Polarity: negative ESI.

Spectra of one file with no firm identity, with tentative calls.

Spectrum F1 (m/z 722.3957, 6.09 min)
Abundant (above 20% of base peak): m/z 112.9858 [C2H2NaO4-]	68.9955 [CH2NaO2-]
Ion formula C33H57N5NaO11-; adduct and structure open. This ion alone may not settle the call.

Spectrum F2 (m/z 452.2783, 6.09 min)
Abundant (above 20% of base peak): m/z 255.2331 [C16H31O2- loss of C5H12NO5P]	452.2785 [C21H43NO7P- precursor]
Low abundance (below 5%): m/z 214.0488
Tentatively the lipid LPE 16:0 (C21H44NO7P, [M-H]-).

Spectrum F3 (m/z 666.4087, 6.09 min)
Abundant (above 20% of base peak): m/z 620.4039 [C32H54N5O7- loss of CH2O2]
Less abundant (5-20%): m/z 327.2040 [C15H27N4O4-]
Low abundance (below 5%): m/z 346.2502
Ion formula C33H56N5O9-; adduct and structure open. Likely class: Peptidomimetics.

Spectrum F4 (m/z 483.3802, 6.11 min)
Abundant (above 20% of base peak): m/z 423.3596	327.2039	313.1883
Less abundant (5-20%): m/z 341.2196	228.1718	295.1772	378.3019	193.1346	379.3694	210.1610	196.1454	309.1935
Tentative composition C27H51N2O5-.

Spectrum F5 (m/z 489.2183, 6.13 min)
Abundant (above 20% of base peak): m/z 489.2183 [C32H29N2O3- precursor]	475.2025 [C31H27N2O3- loss of CH2]	476.2058
Tentative composition C32H29N2O3-.

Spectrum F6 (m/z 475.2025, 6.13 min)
Abundant (above 20% of base peak): m/z 475.2030 [C31H27N2O3- precursor]
Low abundance (below 5%): m/z 460.1790 [C30H24N2O3-•]	432.1461
Ion C31H27N2O3-, likely [M-H]- of C31H28N2O3; structure open. This scan alone may not settle the call.
Candidates for C31H28N2O3 [M-H]-, with the chance of each: 0.16 CCN(CC)c1ccc2c(c1)Oc1cc(C)c(Nc3ccccc3)cc1C21OC(=O)c2ccccc21 | 0.84 not listed

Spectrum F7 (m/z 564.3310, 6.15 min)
Abundant (above 20% of base peak): m/z 504.3102 [C25H47NO7P- loss of C2H4O2]	279.2331 [C18H31O2-]	564.3340 [C27H51NO9P- precursor]
Ion C27H51NO9P-, likely [M+HCOO]- of C26H50NO7P; structure open. Likely class: Glycerophospholipids.

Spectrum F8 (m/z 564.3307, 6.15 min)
Abundant (above 20% of base peak): m/z 564.3309 [C27H51NO9P- precursor]
Less abundant (5-20%): m/z 504.3095 [C25H47NO7P- loss of C2H4O2]
Low abundance (below 5%): m/z 505.3136
Ion C27H51NO9P-, likely [M+HCOO]- of C26H50NO7P; structure open. Likely class: Glycerophospholipids.

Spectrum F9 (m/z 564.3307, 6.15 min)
Abundant (above 20% of base peak): m/z 504.3102 [C25H47NO7P- loss of C2H4O2]	279.2329 [C18H31O2-]	564.3353 [C27H51NO9P- precursor]
Ion C27H51NO9P-, likely [M+HCOO]- of C26H50NO7P; structure open. Likely class: Glycerophospholipids.

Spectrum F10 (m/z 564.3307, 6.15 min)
Abundant (above 20% of base peak): m/z 504.3103 [C25H47NO7P- loss of C2H4O2]	279.2329 [C18H31O2-]	78.9590 [O3P-]
Ion C27H51NO9P-, likely [M+HCOO]- of C26H50NO7P; structure open. Likely class: Glycerophospholipids.

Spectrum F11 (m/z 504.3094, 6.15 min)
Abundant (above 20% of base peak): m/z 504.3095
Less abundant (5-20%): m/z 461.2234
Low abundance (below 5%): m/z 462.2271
Ion formula C25H47NO7P-; adduct and structure open. This scan alone may not settle the call.

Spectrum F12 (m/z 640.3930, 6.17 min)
Abundant (above 20% of base peak): m/z 594.3879 [C30H52N5O7- loss of CH2O2]
Less abundant (5-20%): m/z 341.2201 [C16H29N4O4-]
Tentative composition C31H54N5O9-.

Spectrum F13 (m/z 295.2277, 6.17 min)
Abundant (above 20% of base peak): m/z 295.2281 [C18H31O3- precursor]	277.2175 [C18H29O2- loss of H2O]	157.0872 [C8H13O3- loss of C10H18]
Tentatively the lipid FA 18:2;O (C18H32O3, [M-H]-).

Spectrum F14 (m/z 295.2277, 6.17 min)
Abundant (above 20% of base peak): m/z 295.2277 [C18H31O3- precursor]
Less abundant (5-20%): m/z 183.1024 [C10H15O3- loss of C8H16]	277.2172 [C18H29O2- loss of H2O]
Ion C18H31O3-, likely [M-H]- of C18H32O3; structure open. Likely class: Fatty Acyls.

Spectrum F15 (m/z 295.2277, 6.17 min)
Abundant (above 20% of base peak): m/z 295.2280 [C18H31O3- precursor]	157.0870 [C8H13O3- loss of C10H18]	277.2175 [C18H29O2- loss of H2O]
Tentatively the lipid FA 18:2;O (C18H32O3, [M-H]-).

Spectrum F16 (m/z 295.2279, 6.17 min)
Abundant (above 20% of base peak): m/z 295.2280 [C18H31O3- precursor]	277.2173 [C18H29O2- loss of H2O]	157.0871 [C8H13O3- loss of C10H18]
Tentatively the lipid FA 18:2;O (C18H32O3, [M-H]-).

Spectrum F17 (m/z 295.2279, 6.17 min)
Abundant (above 20% of base peak): m/z 295.2282 [C18H31O3- precursor]
Less abundant (5-20%): m/z 183.1030 [C10H15O3- loss of C8H16]	277.2175 [C18H29O2- loss of H2O]
Ion C18H31O3-, likely [M-H]- of C18H32O3; structure open. Likely class: Fatty Acyls.

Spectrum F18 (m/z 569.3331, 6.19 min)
Abundant (above 20% of base peak): m/z 125.0973 [C8H13O-]	171.1028 [C9H15O3-]	415.2335 [C21H35O8- loss of C9H14O2]	187.0978 [C9H15O4-]
Less abundant (5-20%): m/z 97.0660 [C6H9O-]	243.1236 [C12H19O5-]	261.1345 [C12H21O6-]	123.0816 [C8H11O-]
Tentative composition C30H49O10-.

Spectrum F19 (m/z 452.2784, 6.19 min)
Abundant (above 20% of base peak): m/z 452.2795 [C21H43NO7P- precursor]	255.2334 [C16H31O2- loss of C5H12NO5P]
Less abundant (5-20%): m/z 327.2040	196.0382 [C5H11NO5P-]
Tentatively the lipid LPE 16:0 (C21H44NO7P, [M-H]-).

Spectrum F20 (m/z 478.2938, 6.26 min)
Abundant (above 20% of base peak): m/z 281.2488 [C18H33O2- loss of C5H12NO5P]
Less abundant (5-20%): m/z 478.2950 [C23H45NO7P- precursor]	78.9590 [O3P-]
Tentatively the lipid LPE 18:1 (C23H46NO7P, [M-H]-).

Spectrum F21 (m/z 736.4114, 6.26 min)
Abundant (above 20% of base peak): m/z 68.9955 [CH2NaO2-]	112.9857 [C2H2NaO4-]
Ion formula C34H59N5NaO11-; adduct and structure open. This ion alone may not settle the call.

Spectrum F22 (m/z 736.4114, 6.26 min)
Abundant (above 20% of base peak): m/z 112.9857 [C2H2NaO4-]	68.9956 [CH2NaO2-]
Ion formula C34H59N5NaO11-; adduct and structure open. This ion alone may not settle the call.
